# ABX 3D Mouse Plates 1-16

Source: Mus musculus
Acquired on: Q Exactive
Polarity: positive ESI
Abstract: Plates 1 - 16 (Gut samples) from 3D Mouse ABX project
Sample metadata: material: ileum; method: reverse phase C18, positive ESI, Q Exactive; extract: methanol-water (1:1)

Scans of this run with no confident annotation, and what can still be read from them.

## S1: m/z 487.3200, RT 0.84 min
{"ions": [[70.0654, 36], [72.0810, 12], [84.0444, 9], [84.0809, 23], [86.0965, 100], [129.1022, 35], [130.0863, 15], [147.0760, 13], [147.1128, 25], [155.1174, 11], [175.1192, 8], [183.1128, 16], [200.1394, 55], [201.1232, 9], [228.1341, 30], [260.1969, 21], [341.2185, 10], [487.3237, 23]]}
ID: Fragments with one fitting formula: 147.1128 C6H15N2O2+, 147.0760 C5H11N2O3+, 130.0863 C6H12NO2+, 86.0965 C5H12N+, 84.0809 C5H10N+, 84.0444 C4H6NO+, 72.0810 C4H10N+, 70.0654 C4H8N+. Often a marker: 86.0965 (leucine or isoleucine immonium), 84.0809 (lysine or pipecolate immonium), 70.0654 (proline immonium); isomers are possible.

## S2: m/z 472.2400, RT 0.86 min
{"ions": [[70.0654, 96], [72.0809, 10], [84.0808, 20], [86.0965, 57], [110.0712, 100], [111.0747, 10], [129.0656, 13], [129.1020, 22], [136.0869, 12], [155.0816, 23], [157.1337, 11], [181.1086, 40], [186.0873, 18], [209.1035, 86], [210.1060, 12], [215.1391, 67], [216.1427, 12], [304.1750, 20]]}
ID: Ion C20H34N5O8+, likely [M+H]+ of C20H33N5O8; structure open. A better scan would help confirm this.
Fragment ions: m/z 70.0654 C4H8N+ | m/z 72.0809 C4H10N+ | m/z 84.0808 C5H10N+ | m/z 86.0965 C5H12N+ | m/z 110.0712 C5H8N3+ | m/z 129.0656 C5H9N2O2+ | m/z 136.0869 C7H10N3+ | m/z 155.0816 C7H11N2O2+ | m/z 157.1337 C8H17N2O+ | m/z 181.1086 C8H13N4O+ | m/z 186.0873 C7H12N3O3+ | m/z 209.1035 C9H13N4O2+ | m/z 215.1391 C10H19N2O3+ | m/z 304.1750 C14H26NO6+

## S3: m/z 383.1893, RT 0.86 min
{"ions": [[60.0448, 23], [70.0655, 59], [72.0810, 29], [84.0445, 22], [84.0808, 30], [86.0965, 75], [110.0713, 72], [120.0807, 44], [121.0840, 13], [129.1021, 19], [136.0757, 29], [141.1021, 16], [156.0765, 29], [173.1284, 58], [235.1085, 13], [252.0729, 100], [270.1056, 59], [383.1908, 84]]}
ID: Tentative composition C15H28N4NaO6+.
Fragment ions: m/z 60.0448 C2H6NO+ | m/z 70.0655 C4H8N+ | m/z 72.0810 C4H10N+ | m/z 84.0445 C4H6NO+ | m/z 84.0808 C5H10N+ | m/z 86.0965 C5H12N+ | m/z 110.0713 C5H8N3+ | m/z 120.0807 C8H10N+ | m/z 136.0757 C8H10NO+ | m/z 141.1021 C7H13N2O+ | m/z 156.0765 C6H10N3O2+ | m/z 173.1284 C8H17N2O2+ | m/z 235.1085 C12H15N2O3+ | m/z 270.1056 C9H17N3NaO5+ | m/z 383.1908 precursor

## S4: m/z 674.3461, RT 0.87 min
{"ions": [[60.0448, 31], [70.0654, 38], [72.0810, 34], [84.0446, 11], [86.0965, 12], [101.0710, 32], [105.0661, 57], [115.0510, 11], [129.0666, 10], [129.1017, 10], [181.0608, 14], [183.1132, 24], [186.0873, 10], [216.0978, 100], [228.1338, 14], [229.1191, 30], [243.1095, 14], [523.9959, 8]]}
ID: Fragments with one fitting formula: 105.0661 C3H9N2O2+, 101.0710 C4H9N2O+, 86.0965 C5H12N+, 84.0446 C4H6NO+, 72.0810 C4H10N+, 70.0654 C4H8N+, 60.0448 C2H6NO+. Often a marker: 70.0654 (proline immonium); isomers are possible.

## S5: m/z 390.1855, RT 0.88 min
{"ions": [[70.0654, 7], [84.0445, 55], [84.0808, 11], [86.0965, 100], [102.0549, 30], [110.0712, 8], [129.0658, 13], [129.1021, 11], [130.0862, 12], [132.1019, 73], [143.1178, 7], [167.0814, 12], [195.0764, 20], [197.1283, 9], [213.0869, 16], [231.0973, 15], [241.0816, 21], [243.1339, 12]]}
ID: [M+H]+ of C16H27N3O8; a weak lead is Glu-Glu-Ile, CCC(C)C(NC(=O)C(CCC(=O)O)NC(=O)C(N)CCC(=O)O)C(=O)O or something close to it.
Fragment ions: m/z 70.0654 C4H8N+ | m/z 84.0445 C4H6NO+ | m/z 84.0808 C5H10N+ | m/z 86.0965 C5H12N+ | m/z 102.0549 C4H8NO2+ | m/z 110.0712 C5H8N3+ | m/z 129.0658 C5H9N2O2+ | m/z 130.0862 C6H12NO2+ | m/z 132.1019 C6H14NO2+ | m/z 143.1178 C7H15N2O+ | m/z 167.0814 C8H11N2O2+ | m/z 195.0764 C9H11N2O3+ | m/z 197.1283 C10H17N2O2+ | m/z 213.0869 C9H13N2O4+ | m/z 231.0973 C9H15N2O5+ | m/z 241.0816 C10H13N2O5+ | m/z 243.1339 C11H19N2O4+
Possible structures for C16H27N3O8 [M+H]+ (probability): Glu-Glu-Ile, CCC(C)C(NC(=O)C(CCC(=O)O)NC(=O)C(N)CCC(=O)O)C(=O)O (0.12) | Glu-Glu-Leu, CC(C)CC(NC(=O)C(CCC(=O)O)NC(=O)C(N)CCC(=O)O)C(=O)O (0.08) | something else (0.80)

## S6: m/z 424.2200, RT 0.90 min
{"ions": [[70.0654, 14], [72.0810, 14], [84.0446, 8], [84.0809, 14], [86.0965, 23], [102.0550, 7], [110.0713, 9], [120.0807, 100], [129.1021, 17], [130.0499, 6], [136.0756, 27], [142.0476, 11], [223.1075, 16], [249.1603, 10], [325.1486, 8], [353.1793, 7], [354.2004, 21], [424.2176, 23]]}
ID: Fragments with one fitting formula: 136.0756 C8H10NO+, 130.0499 C5H8NO3+, 120.0807 C8H10N+, 110.0713 C5H8N3+, 102.0550 C4H8NO2+, 86.0965 C5H12N+, 84.0809 C5H10N+, 84.0446 C4H6NO+, 72.0810 C4H10N+, 70.0654 C4H8N+. Often a marker: 136.0756 (tyrosine immonium), 120.0807 (phenylalanine immonium), 86.0965 (leucine or isoleucine immonium); isomers are possible.

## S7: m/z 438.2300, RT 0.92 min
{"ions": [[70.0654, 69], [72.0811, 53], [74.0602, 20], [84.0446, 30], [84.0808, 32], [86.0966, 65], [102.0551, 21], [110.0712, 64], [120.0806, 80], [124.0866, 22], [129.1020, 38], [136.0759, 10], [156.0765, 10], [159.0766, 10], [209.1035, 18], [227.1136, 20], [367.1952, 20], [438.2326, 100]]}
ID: Tentative composition C18H33N5NaO6+. A better scan would help confirm this.
Fragment ions: m/z 70.0654 C4H8N+ | m/z 72.0811 C4H10N+ | m/z 74.0602 C3H8NO+ | m/z 84.0446 C4H6NO+ | m/z 84.0808 C5H10N+ | m/z 86.0966 C5H12N+ | m/z 102.0551 C4H8NO2+ | m/z 110.0712 C5H8N3+ | m/z 120.0806 C8H10N+ | m/z 124.0866 C6H10N3+ | m/z 136.0759 C8H10NO+ | m/z 156.0765 C6H10N3O2+ | m/z 159.0766 C6H11N2O3+ | m/z 209.1035 C9H13N4O2+ | m/z 227.1136 C9H15N4O3+ | m/z 367.1952 C15H28N4NaO5+ loss of C3H5NO | m/z 438.2326 precursor

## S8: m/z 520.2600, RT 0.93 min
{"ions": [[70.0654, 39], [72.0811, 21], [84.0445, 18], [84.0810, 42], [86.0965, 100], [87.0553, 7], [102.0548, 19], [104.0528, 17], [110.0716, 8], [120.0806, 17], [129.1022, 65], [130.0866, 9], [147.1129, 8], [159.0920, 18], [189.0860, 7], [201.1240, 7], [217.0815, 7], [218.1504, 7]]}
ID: Ion C21H38N5O10+, likely [M+H]+ of C21H37N5O10; structure open. A better scan would help confirm this.
Fragment ions: m/z 70.0654 C4H8N+ | m/z 72.0811 C4H10N+ | m/z 84.0445 C4H6NO+ | m/z 84.0810 C5H10N+ | m/z 86.0965 C5H12N+ | m/z 87.0553 C3H7N2O+ | m/z 102.0548 C4H8NO2+ | m/z 110.0716 C5H8N3+ | m/z 120.0806 C8H10N+ | m/z 130.0866 C6H12NO2+ | m/z 147.1129 C6H15N2O2+ | m/z 159.0920 C10H11N2+ | m/z 201.1240 C9H17N2O3+ | m/z 217.0815 C8H13N2O5+ | m/z 218.1504 C9H20N3O3+
Possible structures for C21H37N5O10 [M+H]+ (probability): CC(C)CC(NC(=O)C(CCC(=O)O)NC(=O)C(NC(=O)CN)C(C)O)C(=O)NC(C(=O)O)C(C)O (in silico) (0.11) | something else (0.89)

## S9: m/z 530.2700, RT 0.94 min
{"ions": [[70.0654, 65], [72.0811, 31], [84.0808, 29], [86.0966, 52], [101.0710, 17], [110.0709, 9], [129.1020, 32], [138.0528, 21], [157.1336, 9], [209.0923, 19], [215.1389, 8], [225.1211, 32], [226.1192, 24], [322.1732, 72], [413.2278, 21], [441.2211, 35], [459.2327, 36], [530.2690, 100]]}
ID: Ion C23H37N7NaO6+, likely [M+Na]+ of C23H37N7O6; structure open.
Fragment ions: m/z 70.0654 C4H8N+ | m/z 72.0811 C4H10N+ | m/z 84.0808 C5H10N+ | m/z 86.0966 C5H12N+ | m/z 101.0710 C4H9N2O+ | m/z 110.0709 C5H8N3+ | m/z 157.1336 C8H17N2O+ | m/z 209.0923 C10H13N2O3+ | m/z 215.1389 C10H19N2O3+ | m/z 225.1211 C9H18N2NaO3+ | m/z 226.1192 C10H16N3O3+ | m/z 413.2278 C19H30N6NaO3+ | m/z 441.2211 C20H30N6NaO4+ loss of C3H7NO2 | m/z 459.2327 C20H32N6NaO5+ loss of C3H5NO | m/z 530.2690 precursor
Possible structures for C23H37N7O6 [M+Na]+ (probability): CC(C)CC(NC(=O)C(C)N)C(=O)N1CCCC1C(=O)NC(Cc1c[nH]cn1)C(=O)NC(C)C(=O)O (0.07) | CCC(C)C(N)C(=O)NC(C)C(=O)N1CCCC1C(=O)NC(Cc1cnc[nH]1)C(=O)NC(C)C(=O)O (in silico) (0.04) | CCC(C)C(NC(=O)C1CCCN1C(=O)C(C)NC(=O)C(N)Cc1cnc[nH]1)C(=O)NC(C)C(=O)O (in silico) (0.03) | something else (0.86)

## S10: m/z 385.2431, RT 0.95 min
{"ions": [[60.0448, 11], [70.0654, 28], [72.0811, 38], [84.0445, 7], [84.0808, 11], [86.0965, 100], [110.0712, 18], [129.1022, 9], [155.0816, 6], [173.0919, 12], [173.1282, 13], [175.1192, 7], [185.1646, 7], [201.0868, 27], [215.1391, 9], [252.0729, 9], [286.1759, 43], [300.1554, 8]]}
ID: Tentative composition C18H33N4O5+. Another ion of the same compound would help confirm this.
Fragment ions: m/z 60.0448 C2H6NO+ | m/z 70.0654 C4H8N+ | m/z 72.0811 C4H10N+ | m/z 84.0445 C4H6NO+ | m/z 84.0808 C5H10N+ | m/z 86.0965 C5H12N+ | m/z 110.0712 C5H8N3+ | m/z 155.0816 C7H11N2O2+ | m/z 173.0919 C7H13N2O3+ | m/z 173.1282 C8H17N2O2+ | m/z 175.1192 C6H15N4O2+ | m/z 185.1646 C10H21N2O+ | m/z 201.0868 C8H13N2O4+ | m/z 215.1391 C10H19N2O3+ | m/z 286.1759 C13H24N3O4+ loss of C5H9NO | m/z 300.1554 C13H22N3O5+ loss of C5H11N

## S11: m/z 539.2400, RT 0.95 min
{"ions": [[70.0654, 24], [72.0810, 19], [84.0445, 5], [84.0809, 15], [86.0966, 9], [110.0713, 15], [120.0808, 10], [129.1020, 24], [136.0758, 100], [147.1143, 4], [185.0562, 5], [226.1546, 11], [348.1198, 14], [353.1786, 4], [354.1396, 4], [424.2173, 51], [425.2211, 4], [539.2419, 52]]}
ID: Fragments with one fitting formula: 136.0758 C8H10NO+, 120.0808 C8H10N+, 110.0713 C5H8N3+, 86.0966 C5H12N+, 84.0809 C5H10N+, 84.0445 C4H6NO+, 72.0810 C4H10N+, 70.0654 C4H8N+. Often a marker: 136.0758 (tyrosine immonium), 84.0809 (lysine or pipecolate immonium), 70.0654 (proline immonium); isomers are possible.

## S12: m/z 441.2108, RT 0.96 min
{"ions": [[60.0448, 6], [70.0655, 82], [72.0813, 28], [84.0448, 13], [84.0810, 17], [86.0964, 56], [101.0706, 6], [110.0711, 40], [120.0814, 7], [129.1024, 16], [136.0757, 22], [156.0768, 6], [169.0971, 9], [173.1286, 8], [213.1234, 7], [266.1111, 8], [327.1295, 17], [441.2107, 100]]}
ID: Tentative composition C18H34KN4O6+. Another ion of the same compound would help confirm this.
Fragment ions: m/z 60.0448 C2H6NO+ | m/z 70.0655 C4H8N+ | m/z 72.0813 C4H10N+ | m/z 84.0448 C4H6NO+ | m/z 84.0810 C5H10N+ | m/z 86.0964 C5H12N+ | m/z 101.0706 C4H9N2O+ | m/z 110.0711 C5H8N3+ | m/z 120.0814 C8H10N+ | m/z 136.0757 C8H10NO+ | m/z 156.0768 C6H10N3O2+ | m/z 169.0971 C8H13N2O2+ | m/z 173.1286 C8H17N2O2+ | m/z 213.1234 C10H17N2O3+ | m/z 441.2107 precursor

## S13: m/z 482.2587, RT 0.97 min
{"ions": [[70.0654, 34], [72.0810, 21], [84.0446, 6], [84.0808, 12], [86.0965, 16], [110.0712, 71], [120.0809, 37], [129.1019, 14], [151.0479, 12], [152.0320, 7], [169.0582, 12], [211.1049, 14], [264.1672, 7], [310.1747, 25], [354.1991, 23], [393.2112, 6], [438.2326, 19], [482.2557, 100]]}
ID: Tentative composition C20H37N5NaO7+.
Fragment ions: m/z 70.0654 C4H8N+ | m/z 72.0810 C4H10N+ | m/z 84.0446 C4H6NO+ | m/z 84.0808 C5H10N+ | m/z 86.0965 C5H12N+ | m/z 110.0712 C5H8N3+ | m/z 120.0809 C8H10N+ | m/z 151.0479 C5H8N2NaO2+ | m/z 152.0320 C5H7NNaO3+ | m/z 169.0582 C5H10N2NaO3+ | m/z 211.1049 C8H16N2NaO3+ | m/z 393.2112 C17H30N4NaO5+ loss of C3H7NO2 | m/z 438.2326 C18H33N5NaO6+ loss of C2H4O | m/z 482.2557 precursor

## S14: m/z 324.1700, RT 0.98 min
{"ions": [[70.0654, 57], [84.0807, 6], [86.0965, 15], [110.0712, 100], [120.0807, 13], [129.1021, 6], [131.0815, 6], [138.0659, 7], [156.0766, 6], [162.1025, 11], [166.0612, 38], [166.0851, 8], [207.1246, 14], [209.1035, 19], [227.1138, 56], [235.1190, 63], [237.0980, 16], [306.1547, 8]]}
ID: Fragments with one fitting formula: 162.1025 C9H12N3+, 156.0766 C6H10N3O2+, 138.0659 C6H8N3O+, 131.0815 C5H11N2O2+, 120.0807 C8H10N+, 110.0712 C5H8N3+, 86.0965 C5H12N+, 84.0807 C5H10N+, 70.0654 C4H8N+. Often a marker: 110.0712 (histidine immonium), 86.0965 (leucine or isoleucine immonium), 70.0654 (proline immonium); isomers are possible.

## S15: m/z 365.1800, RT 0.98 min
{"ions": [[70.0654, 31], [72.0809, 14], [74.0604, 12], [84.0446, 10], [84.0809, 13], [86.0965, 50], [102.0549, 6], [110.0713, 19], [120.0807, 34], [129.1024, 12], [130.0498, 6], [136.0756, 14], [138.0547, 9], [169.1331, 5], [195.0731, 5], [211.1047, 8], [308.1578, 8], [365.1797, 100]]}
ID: Fragments with one fitting formula: 138.0547 C7H8NO2+, 136.0756 C8H10NO+, 130.0498 C5H8NO3+, 120.0807 C8H10N+, 110.0713 C5H8N3+, 102.0549 C4H8NO2+, 86.0965 C5H12N+, 84.0809 C5H10N+, 84.0446 C4H6NO+, 74.0604 C3H8NO+, 72.0809 C4H10N+, 70.0654 C4H8N+. Often a marker: 136.0756 (tyrosine immonium), 120.0807 (phenylalanine immonium), 110.0713 (histidine immonium); isomers are possible.

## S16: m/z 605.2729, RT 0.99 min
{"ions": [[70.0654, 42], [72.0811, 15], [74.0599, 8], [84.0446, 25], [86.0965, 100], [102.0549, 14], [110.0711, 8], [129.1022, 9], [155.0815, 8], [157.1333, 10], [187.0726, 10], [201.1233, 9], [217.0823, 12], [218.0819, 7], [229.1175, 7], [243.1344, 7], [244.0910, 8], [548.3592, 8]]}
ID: Fragments with one fitting formula: 157.1333 C8H17N2O+, 155.0815 C7H11N2O2+, 110.0711 C5H8N3+, 102.0549 C4H8NO2+, 86.0965 C5H12N+, 84.0446 C4H6NO+, 74.0599 C3H8NO+, 72.0811 C4H10N+, 70.0654 C4H8N+. Often a marker: 86.0965 (leucine or isoleucine immonium), 84.0446 (glutamate or glutamine fragment), 70.0654 (proline immonium); isomers are possible.

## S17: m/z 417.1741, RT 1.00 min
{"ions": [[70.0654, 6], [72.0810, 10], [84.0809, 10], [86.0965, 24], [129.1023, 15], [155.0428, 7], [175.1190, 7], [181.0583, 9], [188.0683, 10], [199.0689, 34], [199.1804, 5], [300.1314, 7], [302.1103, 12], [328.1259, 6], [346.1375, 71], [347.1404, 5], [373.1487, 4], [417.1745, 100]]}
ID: Ion C18H26N4NaO6+, likely [M+Na]+ of C18H26N4O6; structure open. Class: Polypeptides.
Fragment ions: m/z 70.0654 C4H8N+ | m/z 72.0810 C4H10N+ | m/z 84.0809 C5H10N+ | m/z 86.0965 C5H12N+ | m/z 155.0428 C4H8N2NaO3+ | m/z 175.1190 C6H15N4O2+ | m/z 181.0583 C6H10N2NaO3+ | m/z 188.0683 C9H11NNaO2+ | m/z 199.0689 C6H12N2NaO4+ | m/z 199.1804 C11H23N2O+ | m/z 300.1314 C14H19N3NaO3+ | m/z 302.1103 C13H17N3NaO4+ | m/z 328.1259 C15H19N3NaO4+ loss of C3H7NO2 | m/z 346.1375 C15H21N3NaO5+ loss of C3H5NO | m/z 373.1487 C16H22N4NaO5+ loss of C2H4O | m/z 417.1745 precursor

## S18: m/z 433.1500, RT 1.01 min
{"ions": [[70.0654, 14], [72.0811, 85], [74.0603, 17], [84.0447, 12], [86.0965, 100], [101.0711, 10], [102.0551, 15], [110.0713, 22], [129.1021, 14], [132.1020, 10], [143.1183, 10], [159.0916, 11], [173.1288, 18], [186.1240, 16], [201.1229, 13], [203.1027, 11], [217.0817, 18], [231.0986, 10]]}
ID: Fragments with one fitting formula: 173.1288 C8H17N2O2+, 159.0916 C10H11N2+, 143.1183 C7H15N2O+, 132.1020 C6H14NO2+, 110.0713 C5H8N3+, 102.0551 C4H8NO2+, 101.0711 C4H9N2O+, 86.0965 C5H12N+, 84.0447 C4H6NO+, 74.0603 C3H8NO+, 72.0811 C4H10N+, 70.0654 C4H8N+. Often a marker: 110.0713 (histidine immonium), 86.0965 (leucine or isoleucine immonium); isomers are possible. Ranked ion formulas (unconfirmed): C23H21N4O5+ (96% of fragment height).

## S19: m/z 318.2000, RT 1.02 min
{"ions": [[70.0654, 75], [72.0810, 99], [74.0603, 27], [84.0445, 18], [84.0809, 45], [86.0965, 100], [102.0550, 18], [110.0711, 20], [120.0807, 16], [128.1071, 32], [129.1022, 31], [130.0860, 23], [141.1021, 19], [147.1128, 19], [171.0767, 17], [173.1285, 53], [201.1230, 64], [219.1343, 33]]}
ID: Fragments with one fitting formula: 147.1128 C6H15N2O2+, 120.0807 C8H10N+, 110.0711 C5H8N3+, 102.0550 C4H8NO2+, 86.0965 C5H12N+, 84.0809 C5H10N+, 84.0445 C4H6NO+, 74.0603 C3H8NO+, 72.0810 C4H10N+, 70.0654 C4H8N+. Often a marker: 120.0807 (phenylalanine immonium), 110.0711 (histidine immonium), 86.0965 (leucine or isoleucine immonium); isomers are possible.

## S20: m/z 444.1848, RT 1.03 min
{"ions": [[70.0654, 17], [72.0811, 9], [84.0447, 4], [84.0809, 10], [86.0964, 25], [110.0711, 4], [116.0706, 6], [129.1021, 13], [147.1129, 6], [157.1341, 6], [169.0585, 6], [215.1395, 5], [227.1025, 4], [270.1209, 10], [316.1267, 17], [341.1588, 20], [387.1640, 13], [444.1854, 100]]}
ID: Ion C19H27N5NaO6+, likely [M+Na]+ of C19H27N5O6; structure open. Class: Polypeptides.
Fragment ions: m/z 70.0654 C4H8N+ | m/z 72.0811 C4H10N+ | m/z 84.0447 C4H6NO+ | m/z 84.0809 C5H10N+ | m/z 86.0964 C5H12N+ | m/z 110.0711 C5H8N3+ | m/z 116.0706 C5H10NO2+ | m/z 147.1129 C6H15N2O2+ | m/z 157.1341 C8H17N2O+ | m/z 169.0585 C5H10N2NaO3+ | m/z 215.1395 C10H19N2O3+ | m/z 227.1025 C10H15N2O4+ | m/z 270.1209 C13H17N3NaO2+ | m/z 316.1267 C14H19N3NaO4+ | m/z 341.1588 C16H22N4NaO3+ | m/z 387.1640 C17H24N4NaO5+ loss of C2H3NO | m/z 444.1854 precursor

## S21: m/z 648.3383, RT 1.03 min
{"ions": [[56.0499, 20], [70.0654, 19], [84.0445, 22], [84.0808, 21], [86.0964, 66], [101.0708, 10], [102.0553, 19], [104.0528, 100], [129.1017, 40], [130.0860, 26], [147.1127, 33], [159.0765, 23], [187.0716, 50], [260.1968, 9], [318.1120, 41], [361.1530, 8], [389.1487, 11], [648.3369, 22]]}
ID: Tentative composition C27H50N7O9S+.
Fragment ions: m/z 56.0499 C3H6N+ | m/z 70.0654 C4H8N+ | m/z 84.0445 C4H6NO+ | m/z 84.0808 C5H10N+ | m/z 86.0964 C5H12N+ | m/z 101.0708 C4H9N2O+ | m/z 102.0553 C4H8NO2+ | m/z 104.0528 C4H10NS+ | m/z 130.0860 C6H12NO2+ | m/z 147.1127 C6H15N2O2+ | m/z 159.0765 C6H11N2O3+ | m/z 187.0716 C7H11N2O4+ | m/z 260.1968 C12H26N3O3+ | m/z 389.1487 C15H25N4O6S+ | m/z 648.3369 precursor

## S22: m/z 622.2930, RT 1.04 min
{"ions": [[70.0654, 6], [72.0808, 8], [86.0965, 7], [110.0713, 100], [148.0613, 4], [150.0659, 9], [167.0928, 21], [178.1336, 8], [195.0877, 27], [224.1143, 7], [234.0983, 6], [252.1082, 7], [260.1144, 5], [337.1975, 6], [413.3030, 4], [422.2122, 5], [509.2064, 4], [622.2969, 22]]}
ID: Fragments with one fitting formula: 167.0928 C7H11N4O+, 110.0713 C5H8N3+, 86.0965 C5H12N+, 72.0808 C4H10N+, 70.0654 C4H8N+. Often a marker: 110.0713 (histidine immonium); isomers are possible.

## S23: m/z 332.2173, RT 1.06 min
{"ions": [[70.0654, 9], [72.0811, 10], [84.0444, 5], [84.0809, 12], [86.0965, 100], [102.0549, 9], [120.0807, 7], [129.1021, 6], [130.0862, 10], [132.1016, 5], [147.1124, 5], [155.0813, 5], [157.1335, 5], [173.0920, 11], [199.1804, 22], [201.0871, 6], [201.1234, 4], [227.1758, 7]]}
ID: [M+H]+ of C15H29N3O5; a weak lead is Leu-Ile-Ser, CCC(C)C(NC(=O)C(N)CC(C)C)C(=O)NC(CO)C(=O)O or something close to it.
Fragment ions: m/z 70.0654 C4H8N+ | m/z 72.0811 C4H10N+ | m/z 84.0444 C4H6NO+ | m/z 84.0809 C5H10N+ | m/z 86.0965 C5H12N+ | m/z 102.0549 C4H8NO2+ | m/z 120.0807 C8H10N+ | m/z 130.0862 C6H12NO2+ | m/z 132.1016 C6H14NO2+ | m/z 147.1124 C6H15N2O2+ | m/z 155.0813 C7H11N2O2+ | m/z 157.1335 C8H17N2O+ | m/z 173.0920 C7H13N2O3+ | m/z 199.1804 C11H23N2O+ | m/z 201.0871 C8H13N2O4+ | m/z 201.1234 C9H17N2O3+ | m/z 227.1758 C12H23N2O2+
Possible structures for C15H29N3O5 [M+H]+ (probability): Leu-Leu-Ser, CC(C)CC(N)C(=O)NC(CC(C)C)C(=O)NC(CO)C(=O)O (0.15) | Ile-Leu-Ser, CCC(C)C(N)C(=O)NC(CC(C)C)C(=O)NC(CO)C(=O)O (0.07) | Leu-Ile-Ser, CCC(C)C(NC(=O)C(N)CC(C)C)C(=O)NC(CO)C(=O)O (0.06) | something else (0.72)

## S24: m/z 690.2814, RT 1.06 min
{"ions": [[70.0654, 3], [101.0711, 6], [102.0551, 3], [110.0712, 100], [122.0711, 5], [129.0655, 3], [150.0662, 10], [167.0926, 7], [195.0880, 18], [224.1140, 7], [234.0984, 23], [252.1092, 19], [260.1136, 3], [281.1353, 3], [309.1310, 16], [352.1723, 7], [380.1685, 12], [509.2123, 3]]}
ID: Tentative composition C29H40N9O11+.
Fragment ions: m/z 101.0711 C4H9N2O+ | m/z 110.0712 C5H8N3+ | m/z 122.0711 C6H8N3+ | m/z 150.0662 C7H8N3O+ | m/z 167.0926 C7H11N4O+ | m/z 195.0880 C8H11N4O2+ | m/z 224.1140 C9H14N5O2+ | m/z 234.0984 C10H12N5O2+ | m/z 252.1092 C10H14N5O3+ | m/z 309.1310 C12H17N6O4+ | m/z 380.1685 C15H22N7O5+

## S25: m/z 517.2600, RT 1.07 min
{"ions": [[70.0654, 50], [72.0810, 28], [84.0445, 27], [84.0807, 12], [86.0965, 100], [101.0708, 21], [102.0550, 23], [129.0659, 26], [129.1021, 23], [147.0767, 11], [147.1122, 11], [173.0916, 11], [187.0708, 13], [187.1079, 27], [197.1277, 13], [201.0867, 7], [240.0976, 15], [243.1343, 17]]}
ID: Fragments with one fitting formula: 173.0916 C7H13N2O3+, 147.1122 C6H15N2O2+, 147.0767 C5H11N2O3+, 129.0659 C5H9N2O2+, 102.0550 C4H8NO2+, 101.0708 C4H9N2O+, 86.0965 C5H12N+, 84.0807 C5H10N+, 84.0445 C4H6NO+, 72.0810 C4H10N+, 70.0654 C4H8N+. Often a marker: 86.0965 (leucine or isoleucine immonium), 84.0445 (glutamate or glutamine fragment), 70.0654 (proline immonium); isomers are possible. Ranked ion formulas (unconfirmed): C20H41N2O13+ (96% of fragment height).
